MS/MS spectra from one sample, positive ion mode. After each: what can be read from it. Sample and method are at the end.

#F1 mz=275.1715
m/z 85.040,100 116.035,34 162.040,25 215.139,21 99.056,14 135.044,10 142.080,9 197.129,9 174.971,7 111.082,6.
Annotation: Fragments with one fitting formula: 116.035 C4H6NO3+, 99.056 C4H7N2O+, 85.040 C3H5N2O+. Ranked ion formulas (unconfirmed): C11H23N4O4+ (58% of fragment height). RT = 92 s

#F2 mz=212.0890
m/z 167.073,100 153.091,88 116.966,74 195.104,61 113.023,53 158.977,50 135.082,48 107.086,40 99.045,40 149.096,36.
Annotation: Fragments with one fitting formula: 113.023 C5H5O3+, 99.045 C5H7O2+. RT = 93 s

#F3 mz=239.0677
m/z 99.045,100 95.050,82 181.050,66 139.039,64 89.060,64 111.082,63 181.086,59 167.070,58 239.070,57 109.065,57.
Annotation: Tentative composition C10H16KO4+. This ion alone may not settle the call. RT = 93 s

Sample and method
Listed for the study as a whole: Homo sapiens, environmental samples
Mass spectrometer: Orbitrap (Q-Exactive)
Preparation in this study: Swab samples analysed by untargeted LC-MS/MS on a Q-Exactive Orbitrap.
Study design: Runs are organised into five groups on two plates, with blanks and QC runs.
This injection: material: swab
